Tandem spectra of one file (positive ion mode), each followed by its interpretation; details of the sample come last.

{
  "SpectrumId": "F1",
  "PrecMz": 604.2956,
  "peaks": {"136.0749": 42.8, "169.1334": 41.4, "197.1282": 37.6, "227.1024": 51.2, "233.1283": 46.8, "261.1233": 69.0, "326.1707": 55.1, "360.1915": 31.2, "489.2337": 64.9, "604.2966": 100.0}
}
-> Likely beta-casochemotide-1, CC(C)C(NC(=O)C1CCCN1C(=O)C(N)Cc1ccc(O)cc1)C(=O)NC(CCC(=O)O)C(=O)N1CCCC1C(=O)O or a close isomer (C29H41N5O9, [M+H]+). Eluted at 254 s.
Fragment ions: m/z 604.2966 precursor | m/z 489.2337 C24H33N4O7+ | m/z 233.1283 C13H17N2O2+ | m/z 227.1024 C10H15N2O4+ | m/z 197.1282 C10H17N2O2+ | m/z 169.1334 C9H17N2O+ | m/z 136.0749 C8H10NO+
Structure candidates for C29H41N5O9 [M+H]+, most likely first: 74% beta-casochemotide-1, CC(C)C(NC(=O)C1CCCN1C(=O)C(N)Cc1ccc(O)cc1)C(=O)NC(CCC(=O)O)C(=O)N1CCCC1C(=O)O | 26% something else

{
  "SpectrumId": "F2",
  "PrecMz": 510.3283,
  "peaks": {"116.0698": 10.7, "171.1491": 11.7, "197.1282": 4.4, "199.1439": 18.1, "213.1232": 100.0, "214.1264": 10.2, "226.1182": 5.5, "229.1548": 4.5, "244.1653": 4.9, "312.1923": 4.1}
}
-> Likely CC(C)C(N)C(=O)NC(C(=O)NC(C(=O)N1CCCC1C(=O)N1CCCC1C(=O)O)C(C)C)C(C)C or a close isomer (C25H43N5O6, [M+H]+). Likely class: Polypeptides. Eluted at 256 s.
Fragment ions: m/z 312.1923 C15H26N3O4+ | m/z 226.1182 C10H16N3O3+ | m/z 213.1232 C10H17N2O3+ | m/z 199.1439 C10H19N2O2+ | m/z 197.1282 C10H17N2O2+ | m/z 171.1491 C9H19N2O+ | m/z 116.0698 C5H10NO2+
Structure candidates for C25H43N5O6 [M+H]+, most likely first: 76% CC(C)C(N)C(=O)NC(C(=O)NC(C(=O)N1CCCC1C(=O)N1CCCC1C(=O)O)C(C)C)C(C)C | 24% something else

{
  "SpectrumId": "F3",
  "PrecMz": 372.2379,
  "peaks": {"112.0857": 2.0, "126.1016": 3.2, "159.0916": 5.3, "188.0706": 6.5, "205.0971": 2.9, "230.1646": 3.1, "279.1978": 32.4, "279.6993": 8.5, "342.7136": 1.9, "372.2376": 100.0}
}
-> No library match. Formula: undetermined. Eluted at 264 s.

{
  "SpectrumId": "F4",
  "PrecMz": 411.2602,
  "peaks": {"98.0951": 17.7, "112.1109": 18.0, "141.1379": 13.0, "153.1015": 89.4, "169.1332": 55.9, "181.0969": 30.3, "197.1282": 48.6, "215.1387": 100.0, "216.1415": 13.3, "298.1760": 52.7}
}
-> Best ion formula, uncertain: C20H35N4O5+. Eluted at 266 s.
Fragment ions: m/z 215.1387 C10H19N2O3+ | m/z 197.1282 C10H17N2O2+ | m/z 181.0969 C9H13N2O2+ | m/z 169.1332 C9H17N2O+ | m/z 153.1015 C8H13N2O+ | m/z 141.1379 C8H17N2+ | m/z 112.1109 C7H14N+ | m/z 98.0951 C6H12N+

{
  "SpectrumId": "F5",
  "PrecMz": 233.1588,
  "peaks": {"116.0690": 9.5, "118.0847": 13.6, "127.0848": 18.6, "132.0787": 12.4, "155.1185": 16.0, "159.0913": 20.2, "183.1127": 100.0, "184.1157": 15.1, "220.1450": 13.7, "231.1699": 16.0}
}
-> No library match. Formula candidates: C9H21N4O3+ (67% of fragment height). Low-mass fragments fit 155.1185 C8H15N2O+, 118.0847 C5H12NO2+, 116.0690 C5H10NO2+. Eluted at 266 s.

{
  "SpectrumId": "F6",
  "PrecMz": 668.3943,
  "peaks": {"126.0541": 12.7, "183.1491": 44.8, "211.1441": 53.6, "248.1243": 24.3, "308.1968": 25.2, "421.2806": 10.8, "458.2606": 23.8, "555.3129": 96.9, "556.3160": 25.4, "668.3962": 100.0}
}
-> [M+H]+ of C31H53N7O9; a weak lead is CCC(C)C(N)C(=O)N1CCCC1C(=O)N1CCCC1C(=O)NC(CC(C)C)C(=O)NC(C(=O)NC(CCC(N)=O)C(=O)O)C(C)O or something close to it. Likely class: Polypeptides. Eluted at 275 s.
Fragment ions: m/z 668.3962 precursor | m/z 211.1441 C11H19N2O2+ | m/z 183.1491 C10H19N2O+ | m/z 126.0541 C6H8NO2+
Structure candidates for C31H53N7O9 [M+H]+, most likely first: 24% CCC(C)C(N)C(=O)N1CCCC1C(=O)N1CCCC1C(=O)NC(CC(C)C)C(=O)NC(C(=O)NC(CCC(N)=O)C(=O)O)C(C)O | 76% something else

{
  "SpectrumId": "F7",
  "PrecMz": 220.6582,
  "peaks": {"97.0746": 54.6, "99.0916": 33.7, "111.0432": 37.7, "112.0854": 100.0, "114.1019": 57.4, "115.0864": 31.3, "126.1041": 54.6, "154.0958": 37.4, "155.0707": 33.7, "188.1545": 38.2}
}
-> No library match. Formula: undetermined. Eluted at 282 s.

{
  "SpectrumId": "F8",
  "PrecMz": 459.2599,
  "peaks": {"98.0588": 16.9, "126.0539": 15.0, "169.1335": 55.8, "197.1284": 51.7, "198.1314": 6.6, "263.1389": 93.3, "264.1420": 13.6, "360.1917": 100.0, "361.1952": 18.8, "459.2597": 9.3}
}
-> Likely formula C24H34N4O5 ([M+H]+, ion C24H35N4O5+). Likely class: Polypeptides. This scan alone may not settle the call. Eluted at 298 s.
Fragment ions: m/z 459.2597 precursor | m/z 360.1917 C19H26N3O4+ (C5H9NO lost) | m/z 197.1284 C10H17N2O2+ | m/z 169.1335 C9H17N2O+ | m/z 126.0539 C6H8NO2+ | m/z 98.0588 C5H8NO+
Structure candidates for C24H34N4O5 [M+H]+, most likely first: 19% CC(C)C(N)C(=O)N1CCCC1C(=O)N1CCCC1C(=O)NC(Cc1ccccc1)C(=O)O (in silico) | 81% something else

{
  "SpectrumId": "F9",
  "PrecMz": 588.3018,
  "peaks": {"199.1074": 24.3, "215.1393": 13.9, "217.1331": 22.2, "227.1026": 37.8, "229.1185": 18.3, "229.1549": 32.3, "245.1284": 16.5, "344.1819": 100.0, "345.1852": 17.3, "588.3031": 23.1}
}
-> Likely formula C29H41N5O8 ([M+H]+, ion C29H42N5O8+). Eluted at 314 s.
Fragment ions: m/z 588.3031 precursor | m/z 227.1026 C10H15N2O4+ | m/z 217.1331 C13H17N2O+ | m/z 199.1074 C9H15N2O3+
Structure candidates for C29H41N5O8 [M+H]+, most likely first: 22% CC(C)C(NC(=O)C(CCC(=O)O)NC(=O)C1CCCN1C(=O)C(Cc1ccccc1)NC(=O)C1CCCN1)C(=O)O (in silico) | 78% something else

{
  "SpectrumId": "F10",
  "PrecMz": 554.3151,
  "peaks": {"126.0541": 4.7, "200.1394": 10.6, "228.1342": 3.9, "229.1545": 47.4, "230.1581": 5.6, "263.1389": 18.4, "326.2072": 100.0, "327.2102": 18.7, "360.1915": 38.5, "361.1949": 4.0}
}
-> Likely formula C26H43N5O8 ([M+H]+, ion C26H44N5O8+). This scan alone may not settle the call. Eluted at 318 s.
Fragment ions: m/z 229.1545 C11H21N2O3+ | m/z 200.1394 C9H18N3O2+ | m/z 126.0541 C6H8NO2+
Structure candidates for C26H43N5O8 [M+H]+, most likely first: 7% CCC(C)C(NC(=O)C1CCCN1C(=O)C1CCCN1C(=O)C(NC(=O)C(N)CC(=O)O)C(C)CC)C(=O)O (in silico) | 3% CCC(C)C(NC(=O)C(N)CC(=O)O)C(=O)N1CCCC1C(=O)N1CCCC1C(=O)NC(CC(C)C)C(=O)O (in silico) | 90% something else

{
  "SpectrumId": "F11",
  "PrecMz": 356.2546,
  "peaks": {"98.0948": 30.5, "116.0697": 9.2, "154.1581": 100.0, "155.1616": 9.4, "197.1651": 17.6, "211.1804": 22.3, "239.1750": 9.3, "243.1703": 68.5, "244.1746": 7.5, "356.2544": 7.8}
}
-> Likely formula C18H33N3O4 ([M+H]+, ion C18H34N3O4+). Likely class: Carboxylic acids and derivatives. Eluted at 340 s.
Fragment ions: m/z 356.2544 precursor | m/z 239.1750 C13H23N2O2+ | m/z 211.1804 C12H23N2O+ | m/z 197.1651 C11H21N2O+ | m/z 154.1581 C10H20N+ | m/z 116.0697 C5H10NO2+ | m/z 98.0948 C6H12N+

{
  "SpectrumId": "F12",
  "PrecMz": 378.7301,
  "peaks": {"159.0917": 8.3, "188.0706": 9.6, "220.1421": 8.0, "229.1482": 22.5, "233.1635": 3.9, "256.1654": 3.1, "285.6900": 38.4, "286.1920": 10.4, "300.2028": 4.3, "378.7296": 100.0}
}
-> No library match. Formula: undetermined. Eluted at 346 s.

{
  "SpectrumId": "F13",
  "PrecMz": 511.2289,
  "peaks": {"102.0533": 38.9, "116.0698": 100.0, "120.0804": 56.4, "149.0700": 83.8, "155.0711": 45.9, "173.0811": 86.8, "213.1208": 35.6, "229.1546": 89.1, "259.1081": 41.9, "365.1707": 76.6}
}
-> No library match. Formula: undetermined. Precursor loses C6H10O4 to 365.1707. Low-mass fragments fit 116.0698 C5H10NO2+, 102.0533 C4H8NO2+. Eluted at 378 s.

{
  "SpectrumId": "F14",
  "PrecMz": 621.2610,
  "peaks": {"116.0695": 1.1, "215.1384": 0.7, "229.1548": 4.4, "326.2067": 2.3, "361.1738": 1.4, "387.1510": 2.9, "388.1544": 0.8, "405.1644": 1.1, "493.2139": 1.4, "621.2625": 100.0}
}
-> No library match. Formula: undetermined. Low-mass fragments fit 116.0695 C5H10NO2+. Eluted at 383 s.

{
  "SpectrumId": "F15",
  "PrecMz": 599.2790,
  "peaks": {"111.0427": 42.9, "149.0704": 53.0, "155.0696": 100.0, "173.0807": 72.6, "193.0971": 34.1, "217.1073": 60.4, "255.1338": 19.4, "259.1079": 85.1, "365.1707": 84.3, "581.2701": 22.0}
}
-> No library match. Formula candidates: C28H43N2O12+ (97% of fragment height). Precursor loses H2O to 581.2701. Eluted at 384 s.

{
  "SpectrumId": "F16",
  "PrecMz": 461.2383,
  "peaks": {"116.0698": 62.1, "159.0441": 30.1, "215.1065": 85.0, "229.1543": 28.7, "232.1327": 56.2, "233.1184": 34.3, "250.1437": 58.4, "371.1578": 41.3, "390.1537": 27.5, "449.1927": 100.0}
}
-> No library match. Formula: undetermined. Low-mass fragments fit 116.0698 C5H10NO2+. Eluted at 384 s.

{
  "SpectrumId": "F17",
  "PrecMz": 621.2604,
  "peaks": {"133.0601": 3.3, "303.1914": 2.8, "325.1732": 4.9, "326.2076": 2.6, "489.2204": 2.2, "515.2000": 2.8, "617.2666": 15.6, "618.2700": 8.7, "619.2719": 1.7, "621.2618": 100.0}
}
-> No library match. Formula: undetermined. Precursor loses C5H8O4 to 489.2204. Eluted at 387 s.

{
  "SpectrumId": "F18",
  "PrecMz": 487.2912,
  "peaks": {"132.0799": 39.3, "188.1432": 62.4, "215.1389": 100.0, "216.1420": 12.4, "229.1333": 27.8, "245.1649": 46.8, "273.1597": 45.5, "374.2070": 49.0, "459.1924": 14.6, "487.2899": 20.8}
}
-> Likely formula C26H38N4O5 ([M+H]+, ion C26H39N4O5+). Eluted at 390 s.
Fragment ions: m/z 487.2899 precursor | m/z 273.1597 C16H21N2O2+ | m/z 245.1649 C15H21N2O+ | m/z 229.1333 C14H17N2O+ | m/z 215.1389 C10H19N2O3+ | m/z 188.1432 C13H18N+ | m/z 132.0799 C9H10N+

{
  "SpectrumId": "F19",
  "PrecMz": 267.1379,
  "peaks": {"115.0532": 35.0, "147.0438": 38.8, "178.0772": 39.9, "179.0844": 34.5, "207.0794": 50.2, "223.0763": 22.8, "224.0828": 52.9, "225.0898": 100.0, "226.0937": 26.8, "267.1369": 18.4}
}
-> Likely calcium adduct ion: CaC15H24Na+. Eluted at 405 s.

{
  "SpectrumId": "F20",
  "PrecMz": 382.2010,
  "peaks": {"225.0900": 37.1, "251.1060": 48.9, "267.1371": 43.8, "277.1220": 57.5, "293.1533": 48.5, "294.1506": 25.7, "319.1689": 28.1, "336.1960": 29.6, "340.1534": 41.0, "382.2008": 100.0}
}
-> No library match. Formula candidates: C23H28NO4+ (100% of fragment height). If C23H28NO4+: main product ions: 340.1534 C20H22NO4+, 336.1960 C22H26NO2+, 319.1689 C22H23O2+, 294.1506 C19H20NO2+, 293.1533 C20H21O2+, 277.1220 C19H17O2+, 267.1371 C18H19O2+, 251.1060 C17H15O2+, 225.0900 C15H13O2+. Precursor loses C3H6 to 340.1534, CH2O2 to 336.1960. Eluted at 410 s.

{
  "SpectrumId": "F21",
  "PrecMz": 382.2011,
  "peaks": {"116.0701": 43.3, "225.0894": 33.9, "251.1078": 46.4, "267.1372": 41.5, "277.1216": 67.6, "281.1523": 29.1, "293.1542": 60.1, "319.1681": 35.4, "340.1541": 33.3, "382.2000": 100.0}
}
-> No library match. Formula candidates: C23H28NO4+ (96% of fragment height). If C23H28NO4+: main product ions: 340.1541 C20H22NO4+, 319.1681 C22H23O2+, 293.1542 C20H21O2+, 281.1523 C19H21O2+, 277.1216 C19H17O2+, 267.1372 C18H19O2+, 251.1078 C17H15O2+, 225.0894 C15H13O2+, 116.0701 C5H10NO2+. Precursor loses C3H6 to 340.1541. Eluted at 411 s.

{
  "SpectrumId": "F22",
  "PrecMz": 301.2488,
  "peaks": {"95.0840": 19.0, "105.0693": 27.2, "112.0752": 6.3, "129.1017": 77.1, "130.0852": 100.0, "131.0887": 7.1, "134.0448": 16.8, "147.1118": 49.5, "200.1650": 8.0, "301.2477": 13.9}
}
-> Likely formula C16H32N2O3 ([M+H]+, ion C16H33N2O3+). Likely class: Carboxylic acids and derivatives. Eluted at 412 s.
Fragment ions: m/z 301.2477 precursor | m/z 200.1650 C11H22NO2+ | m/z 147.1118 C6H15N2O2+ | m/z 130.0852 C6H12NO2+ | m/z 129.1017 C6H13N2O+ | m/z 112.0752 C6H10NO+ | m/z 105.0693 C8H9+ | m/z 95.0840 C7H11+
Structure candidates for C16H32N2O3 [M+H]+, most likely first: 30% Lys-C10:0, CCCCCCCCCC(=O)NC(CCCCN)C(=O)O | 70% something else

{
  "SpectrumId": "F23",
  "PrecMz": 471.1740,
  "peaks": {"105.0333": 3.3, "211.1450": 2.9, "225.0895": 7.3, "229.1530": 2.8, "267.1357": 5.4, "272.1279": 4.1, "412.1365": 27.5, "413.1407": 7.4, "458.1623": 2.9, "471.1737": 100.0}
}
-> [M+Na]+ of C22H28N2O8; best candidate, uncertain: CC(=O)NC1CC(=O)OC1C(O)C(=O)NC(CC(C)C)C1Cc2cccc(O)c2C(=O)O1. This scan alone may not settle the call. Eluted at 413 s.
Fragment ions: m/z 471.1737 precursor | m/z 272.1279 C16H18NO3+ | m/z 105.0333 C7H5O+
Structure candidates for C22H28N2O8 [M+Na]+, most likely first: 57% CC(=O)NC1CC(=O)OC1C(O)C(=O)NC(CC(C)C)C1Cc2cccc(O)c2C(=O)O1 | 43% something else

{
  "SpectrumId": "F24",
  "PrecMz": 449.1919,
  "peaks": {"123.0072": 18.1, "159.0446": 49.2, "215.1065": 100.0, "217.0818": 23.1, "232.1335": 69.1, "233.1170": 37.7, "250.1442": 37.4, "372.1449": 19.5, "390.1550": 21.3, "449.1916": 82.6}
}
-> [M+H]+ of C22H28N2O8; a weak lead is CC(=O)NC1CC(=O)OC1C(O)C(=O)NC(CC(C)C)C1Cc2cccc(O)c2C(=O)O1 or something close to it. Eluted at 413 s.
Fragment ions: m/z 449.1916 precursor | m/z 390.1550 C20H24NO7+ (C2H5NO lost) | m/z 372.1449 C20H22NO6+ (C2H7NO2 lost) | m/z 250.1442 C14H20NO3+ | m/z 233.1170 C14H17O3+ | m/z 232.1335 C14H18NO2+ | m/z 217.0818 C8H13N2O5+ | m/z 215.1065 C14H15O2+ | m/z 159.0446 C10H7O2+
Structure candidates for C22H28N2O8 [M+H]+, most likely first: 42% CC(=O)NC1CC(=O)OC1C(O)C(=O)NC(CC(C)C)C1Cc2cccc(O)c2C(=O)O1 | 58% something else

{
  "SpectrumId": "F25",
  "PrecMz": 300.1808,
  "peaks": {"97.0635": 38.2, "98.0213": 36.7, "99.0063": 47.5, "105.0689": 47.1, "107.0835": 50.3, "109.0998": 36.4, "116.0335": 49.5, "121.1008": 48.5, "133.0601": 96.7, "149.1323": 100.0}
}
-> Best ion formula, uncertain: C15H26NO5+. This scan alone may not settle the call. Eluted at 424 s.
Fragment ions: m/z 149.1323 C11H17+ | m/z 121.1008 C9H13+ | m/z 116.0335 C4H6NO3+ | m/z 109.0998 C8H13+ | m/z 107.0835 C8H11+ | m/z 105.0689 C8H9+ | m/z 99.0063 C4H3O3+ | m/z 98.0213 C4H4NO2+ | m/z 97.0635 C6H9O+

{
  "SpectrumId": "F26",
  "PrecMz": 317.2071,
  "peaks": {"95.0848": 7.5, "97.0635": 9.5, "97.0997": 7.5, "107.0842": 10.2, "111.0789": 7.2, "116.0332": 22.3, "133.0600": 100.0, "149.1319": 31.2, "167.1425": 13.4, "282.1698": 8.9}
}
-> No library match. Formula candidates: C15H29N2O5+ (93% of fragment height). The first would be C15H28N2O5 as [M+H]+. If C15H29N2O5+: peaks explained: 282.1698 C15H24NO4+, 167.1425 C11H19O+, 149.1319 C11H17+, 133.0600 C4H9N2O3+, 116.0332 C4H6NO3+, 111.0789 C7H11O+, 107.0842 C8H11+, 97.0997 C7H13+, 97.0635 C6H9O+, 95.0848 C7H11+. Eluted at 426 s.

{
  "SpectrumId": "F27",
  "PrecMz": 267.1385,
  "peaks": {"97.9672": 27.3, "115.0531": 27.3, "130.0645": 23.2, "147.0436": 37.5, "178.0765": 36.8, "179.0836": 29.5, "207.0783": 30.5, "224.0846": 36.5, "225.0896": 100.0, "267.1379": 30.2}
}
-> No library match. Formula candidates: C18H19O2+ (59% of fragment height). Eluted at 435 s.

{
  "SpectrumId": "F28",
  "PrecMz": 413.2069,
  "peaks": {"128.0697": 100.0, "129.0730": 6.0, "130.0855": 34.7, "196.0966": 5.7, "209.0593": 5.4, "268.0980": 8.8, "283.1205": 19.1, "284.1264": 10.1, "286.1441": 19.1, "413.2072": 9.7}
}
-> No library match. Formula candidates: C23H29N2O5+ (93% of fragment height); C20H33N2O5S+ (97% of fragment height). The first would be C23H28N2O5 as [M+H]+. If C23H29N2O5+: peaks explained: 286.1441 C17H20NO3+, 284.1264 C17H18NO3+, 283.1205 C20H15N2+, 268.0980 C16H14NO3+, 209.0593 C14H9O2+, 196.0966 C10H14NO3+, 130.0855 C6H12NO2+, 128.0697 C6H10NO2+. Eluted at 457 s.

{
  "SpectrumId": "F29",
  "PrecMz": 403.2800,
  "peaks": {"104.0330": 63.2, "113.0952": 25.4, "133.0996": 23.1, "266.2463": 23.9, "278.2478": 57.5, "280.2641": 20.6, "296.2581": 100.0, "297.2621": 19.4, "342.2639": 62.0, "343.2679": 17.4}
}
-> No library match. Formula candidates: C20H39N2O6+ (97% of fragment height). Low-mass fragments fit 104.0330 C3H6NO3+. Eluted at 464 s.

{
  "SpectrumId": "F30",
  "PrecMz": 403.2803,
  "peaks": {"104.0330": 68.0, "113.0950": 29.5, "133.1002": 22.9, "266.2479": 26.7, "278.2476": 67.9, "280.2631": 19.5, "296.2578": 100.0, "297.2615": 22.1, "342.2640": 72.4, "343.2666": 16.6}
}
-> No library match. Formula candidates: C20H39N2O6+ (100% of fragment height). Low-mass fragments fit 104.0330 C3H6NO3+. Eluted at 465 s.

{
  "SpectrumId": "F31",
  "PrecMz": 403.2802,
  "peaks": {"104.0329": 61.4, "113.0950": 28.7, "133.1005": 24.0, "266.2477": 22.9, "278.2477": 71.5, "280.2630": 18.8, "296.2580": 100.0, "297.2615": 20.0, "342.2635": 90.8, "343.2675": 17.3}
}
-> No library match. Formula candidates: C20H39N2O6+ (100% of fragment height). Low-mass fragments fit 104.0329 C3H6NO3+. Eluted at 466 s.

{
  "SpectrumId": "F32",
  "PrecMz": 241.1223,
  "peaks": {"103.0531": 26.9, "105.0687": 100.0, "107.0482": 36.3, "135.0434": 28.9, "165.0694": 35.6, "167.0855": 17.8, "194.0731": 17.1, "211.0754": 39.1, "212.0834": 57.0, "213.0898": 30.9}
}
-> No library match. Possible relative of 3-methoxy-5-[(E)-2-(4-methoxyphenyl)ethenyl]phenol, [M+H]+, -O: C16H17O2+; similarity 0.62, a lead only. Formula candidates: C16H17O2+ (93% of fragment height). If C16H17O2+: assigned ions: 213.0898 C14H13O2+, 211.0754 C14H11O2+, 167.0855 C13H11+, 165.0694 C13H9+, 135.0434 C8H7O2+, 107.0482 C7H7O+, 105.0687 C8H9+, 103.0531 C8H7+. Precursor loses C2H4 to 213.0898. Eluted at 490 s.

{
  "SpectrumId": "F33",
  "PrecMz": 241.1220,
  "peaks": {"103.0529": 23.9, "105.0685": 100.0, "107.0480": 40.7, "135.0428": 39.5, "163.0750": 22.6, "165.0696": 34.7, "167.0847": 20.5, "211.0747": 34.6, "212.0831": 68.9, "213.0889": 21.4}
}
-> Best ion formula, uncertain: C16H17O2+. May be an in-source fragment. Eluted at 490 s.
Fragment ions: m/z 211.0747 C14H11O2+ (C2H6 lost) | m/z 167.0847 C13H11+ (C3H6O2 lost) | m/z 165.0696 C13H9+ (C3H8O2 lost) | m/z 163.0750 C10H11O2+ (C6H6 lost) | m/z 135.0428 C8H7O2+ | m/z 107.0480 C7H7O+ | m/z 105.0685 C8H9+ | m/z 103.0529 C8H7+

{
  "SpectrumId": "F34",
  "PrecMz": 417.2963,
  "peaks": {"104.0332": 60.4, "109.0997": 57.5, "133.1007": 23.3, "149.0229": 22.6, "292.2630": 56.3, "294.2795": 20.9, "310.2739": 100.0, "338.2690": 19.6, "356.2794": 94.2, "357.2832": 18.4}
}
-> Likely formula C21H40N2O6 ([M+H]+, ion C21H41N2O6+). Eluted at 492 s.
Fragment ions: m/z 356.2794 C20H38NO4+ (CH3NO2 lost) | m/z 338.2690 C20H36NO3+ (CH5NO3 lost) | m/z 310.2739 C19H36NO2+ | m/z 294.2795 C19H36NO+ | m/z 292.2630 C19H34NO+ | m/z 149.0229 C8H5O3+ | m/z 133.1007 C10H13+ | m/z 109.0997 C8H13+ | m/z 104.0332 C3H6NO3+

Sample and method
Sample origin: Photorhabdus or Xenorhabdus
Mass spectrometer: impact
Preparation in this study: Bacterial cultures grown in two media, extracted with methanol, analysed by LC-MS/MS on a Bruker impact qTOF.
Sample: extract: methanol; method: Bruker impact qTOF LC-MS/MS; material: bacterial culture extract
Study: PhotoXeno Thai screen
Tags: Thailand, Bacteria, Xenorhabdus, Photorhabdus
